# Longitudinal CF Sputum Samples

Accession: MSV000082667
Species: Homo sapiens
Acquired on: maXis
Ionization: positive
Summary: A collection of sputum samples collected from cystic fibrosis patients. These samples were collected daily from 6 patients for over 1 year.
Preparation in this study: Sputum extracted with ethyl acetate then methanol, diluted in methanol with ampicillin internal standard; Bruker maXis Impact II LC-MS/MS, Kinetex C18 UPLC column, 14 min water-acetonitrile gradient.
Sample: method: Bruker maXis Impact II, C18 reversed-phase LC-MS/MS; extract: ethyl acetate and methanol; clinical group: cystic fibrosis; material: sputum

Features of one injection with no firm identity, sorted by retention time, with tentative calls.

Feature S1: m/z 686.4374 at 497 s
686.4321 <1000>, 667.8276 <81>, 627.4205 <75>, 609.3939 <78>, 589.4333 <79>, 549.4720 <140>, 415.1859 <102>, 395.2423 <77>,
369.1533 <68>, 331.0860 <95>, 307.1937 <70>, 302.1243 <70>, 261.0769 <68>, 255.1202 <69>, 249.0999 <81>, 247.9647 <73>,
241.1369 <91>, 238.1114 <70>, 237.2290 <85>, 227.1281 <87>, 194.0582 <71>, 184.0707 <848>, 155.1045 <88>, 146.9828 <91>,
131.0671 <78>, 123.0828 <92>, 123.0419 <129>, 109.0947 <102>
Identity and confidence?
Ion formula probably C36H65NO9P+. This scan alone may not settle the call.

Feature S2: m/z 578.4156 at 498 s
578.4103 <116> <precursor>, 560.4116 <40>, 291.1298 <45>, 264.2651 <56>, 239.0867 <41>, 196.0605 <51> <C9H10NO4+>, 184.0728 <1000> <C5H15NO4P+>, 104.1095 <165>
What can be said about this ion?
Likely formula C30H60NO7P ([M+H]+, ion C30H61NO7P+). Likely class: Glycerophospholipids.

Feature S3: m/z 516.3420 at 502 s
516.3366 <143> <precursor>, 514.3192 <57>, 497.1710 <67>, 475.3134 <282> <C23H49NaO6P+ (C2H3N lost)>, 474.3093 <395>, 473.2982 <1000> <C23H47NaO6P+ (C2H5N lost)>, 455.2949 <125>, 394.3307 <71> <C24H44NO3+ (CH8NaO3P lost)>,
389.2563 <63>, 364.3613 <63>, 326.1653 <54>, 305.2074 <56>, 287.2004 <57>, 283.1454 <80>, 234.0800 <74>, 232.0770 <63>,
209.9252 <60>, 205.1536 <63>, 195.0044 <227>, 187.0087 <63>, 184.0672 <67>, 183.0595 <80>, 181.0826 <86> <C8H14NaO3+>, 176.9922 <379> <C3H7NaO5P+>,
165.0541 <56> <C9H9O3+>, 151.1488 <62>, 120.9641 <64>, 86.1052 <82>
What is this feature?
A weak lead: LPE O-20:1, C25H52NO6P, [M+Na]+.

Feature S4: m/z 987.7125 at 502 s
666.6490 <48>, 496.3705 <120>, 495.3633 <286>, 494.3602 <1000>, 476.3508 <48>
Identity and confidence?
Ion formula probably C50H105N2O12P2+.

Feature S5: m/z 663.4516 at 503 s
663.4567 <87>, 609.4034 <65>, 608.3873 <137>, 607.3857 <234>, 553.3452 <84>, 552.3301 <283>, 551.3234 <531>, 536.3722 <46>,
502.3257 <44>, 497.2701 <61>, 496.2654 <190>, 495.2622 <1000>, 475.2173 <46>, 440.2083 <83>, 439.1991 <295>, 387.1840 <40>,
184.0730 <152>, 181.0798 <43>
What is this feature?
Likely Tris(2,4-di-tert-butylphenyl)phosphate, CC(C)(C)c1ccc(OP(=O)(Oc2ccc(C(C)(C)C)cc2C(C)(C)C)Oc2ccc(C(C)(C)C)cc2C(C)(C)C)c(C(C)(C)C)c1 or a close isomer (C42H63O4P, [M+H]+).

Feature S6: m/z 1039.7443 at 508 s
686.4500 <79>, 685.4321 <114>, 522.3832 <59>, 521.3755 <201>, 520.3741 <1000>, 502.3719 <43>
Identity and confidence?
Ion formula probably C61H104N2O9P+. Much of the strong signal is not assigned to this ion.

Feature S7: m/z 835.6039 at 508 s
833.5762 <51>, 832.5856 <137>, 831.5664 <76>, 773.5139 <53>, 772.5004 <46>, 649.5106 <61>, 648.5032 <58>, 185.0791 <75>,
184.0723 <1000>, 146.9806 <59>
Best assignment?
A weak lead: PC 40:6, C48H84NO8P, [M+H]+. The selected precursor is its M+1 isotope peak.

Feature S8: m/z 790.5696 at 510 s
790.5688 <114> <precursor>, 732.4990 <67>, 731.4969 <132> <C41H73NaO7P+ (C3H9N lost)>, 605.5471 <44>, 184.0727 <1000>
Which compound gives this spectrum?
Ion formula probably C44H82NNaO7P+. Likely class: Glycerophospholipids.

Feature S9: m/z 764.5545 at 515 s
764.5546 <97> <precursor>, 706.4830 <45>, 705.4795 <121> <C39H71NaO7P+ (C3H9N lost)>, 184.0728 <1000>, 146.9814 <65> <C2H5NaO4P+>
What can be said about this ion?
Ion formula probably C42H80NNaO7P+.

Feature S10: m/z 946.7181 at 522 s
930.7026 <125> <C52H98O13+•>, 929.7029 <133>, 685.4395 <134>, 663.4525 <76>, 660.2416 <86>, 648.4897 <103>, 610.5234 <77>, 605.6076 <208>,
604.6017 <1000> <C40H78NO2+>, 587.5953 <133>, 586.5896 <121> <C40H76NO+>, 520.5030 <150>, 367.1428 <93>, 366.1526 <108> <C18H24NO7+>, 340.3276 <79>, 292.1153 <81>,
283.1109 <104> <C21H15O+>, 281.0998 <91> <C14H17O6+>, 279.1912 <118>, 274.0928 <171> <C11H16NO7+>, 265.2616 <82>, 264.2675 <294> <C18H34N+>, 236.2403 <125>, 219.1767 <78>,
184.0727 <250> <C9H12O4+•>, 181.1260 <88>, 139.0692 <92>, 138.0540 <178> <C7H8NO2+>
What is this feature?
Likely formula C52H99NO13 ([M+H]+, ion C52H100NO13+). Likely class: Sphingolipids.

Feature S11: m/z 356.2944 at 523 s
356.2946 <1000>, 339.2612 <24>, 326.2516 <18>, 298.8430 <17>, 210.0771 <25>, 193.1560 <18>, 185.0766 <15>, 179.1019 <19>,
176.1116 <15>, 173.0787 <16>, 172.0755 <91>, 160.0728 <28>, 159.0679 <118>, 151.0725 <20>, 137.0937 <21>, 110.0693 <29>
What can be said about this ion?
Composition C24H38NO+; not identified further.

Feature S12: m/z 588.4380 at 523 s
588.4384 <695> <precursor>, 527.3461 <269>, 450.7885 <45>, 399.1301 <45>, 253.1024 <45>, 240.1008 <358>, 225.1174 <47>, 185.0769 <47>,
184.0732 <1000> <C5H15NO4P+>, 181.0231 <153>, 141.0917 <43>, 132.0811 <43> <C9H10N+>, 125.0556 <43>, 125.0006 <244>, 104.1072 <821> <C5H14NO+>, 95.1199 <46>,
95.0875 <51>, 86.1124 <41>
Annotation?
Ion formula probably C32H63NO6P+. Likely class: Glycerophospholipids.

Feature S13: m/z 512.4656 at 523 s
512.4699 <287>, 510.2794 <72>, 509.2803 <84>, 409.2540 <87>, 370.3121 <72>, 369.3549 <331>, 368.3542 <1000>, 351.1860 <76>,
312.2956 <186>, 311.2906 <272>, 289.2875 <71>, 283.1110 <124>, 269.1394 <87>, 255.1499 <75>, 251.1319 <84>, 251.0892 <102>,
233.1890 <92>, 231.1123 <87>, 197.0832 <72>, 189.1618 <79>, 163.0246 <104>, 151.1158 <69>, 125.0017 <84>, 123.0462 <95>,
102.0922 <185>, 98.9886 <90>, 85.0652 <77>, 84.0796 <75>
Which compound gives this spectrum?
Ion formula probably C31H62NO4+. This scan alone may not settle the call.

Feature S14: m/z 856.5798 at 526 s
856.5847 <238> <precursor>, 854.6818 <62>, 799.5187 <55>, 798.5060 <49> <C46H73NO8P+ (C4H10 lost)>, 797.5136 <76> <C47H74O8P+ (C3H9N lost)>, 707.4855 <41>, 693.4675 <42>, 686.4402 <49>,
674.5889 <46>, 673.5105 <79>, 612.4623 <55> <C38H62NO5+>, 194.1223 <66>, 185.0724 <46>, 184.1076 <44>, 184.0731 <1000> <C5H15NO4P+>, 146.9808 <78>,
104.1068 <44> <C5H14NO+>
What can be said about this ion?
A weak lead: PC 42:8;O, C50H84NO9P, [M+H-H2O]+.

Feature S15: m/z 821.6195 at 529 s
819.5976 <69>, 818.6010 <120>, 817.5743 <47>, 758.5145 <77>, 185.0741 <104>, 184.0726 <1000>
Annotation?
A weak lead: PC O-40:6, C48H86NO7P, [M+H]+. The selected precursor is its M+1 isotope peak.

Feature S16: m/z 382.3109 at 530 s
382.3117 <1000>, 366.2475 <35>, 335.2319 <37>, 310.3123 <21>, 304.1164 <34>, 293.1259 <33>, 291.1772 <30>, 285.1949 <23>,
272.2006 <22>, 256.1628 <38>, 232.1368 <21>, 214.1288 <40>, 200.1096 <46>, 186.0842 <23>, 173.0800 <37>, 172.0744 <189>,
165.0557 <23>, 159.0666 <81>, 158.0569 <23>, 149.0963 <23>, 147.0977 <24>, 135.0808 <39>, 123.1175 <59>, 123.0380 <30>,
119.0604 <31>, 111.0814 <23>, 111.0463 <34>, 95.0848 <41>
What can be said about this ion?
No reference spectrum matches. No formula scored well. Small ions: 149.0963 C10H13O+, 135.0808 C9H11O+, 119.0604 C7H7N2+, 95.0848 C7H11+.

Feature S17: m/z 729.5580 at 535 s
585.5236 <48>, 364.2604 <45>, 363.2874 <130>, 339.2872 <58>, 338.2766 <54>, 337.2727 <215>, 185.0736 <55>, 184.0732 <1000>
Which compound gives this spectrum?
Likely the lipid PE O-36:3 (C41H78NO7P, [M+H]+). The selected precursor is its M+1 isotope peak.

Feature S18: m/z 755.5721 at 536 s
611.5336 <61>, 364.2906 <50>, 363.2861 <184>, 362.2776 <86>, 361.2712 <110> <C23H37O3+>, 337.2708 <87>, 185.0751 <41>, 184.0724 <1000> <C5H15NO4P+>
What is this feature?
A weak lead: SM 37:4;O3, C42H79N2O7P, [M+H]+. This scan alone may not settle the call.

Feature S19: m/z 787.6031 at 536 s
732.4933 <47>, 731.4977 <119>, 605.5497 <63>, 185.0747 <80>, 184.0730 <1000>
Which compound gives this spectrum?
Composition C44H85NO8P+; not identified further. Likely class: Glycerophospholipids. The selected precursor is its M+1 isotope peak.
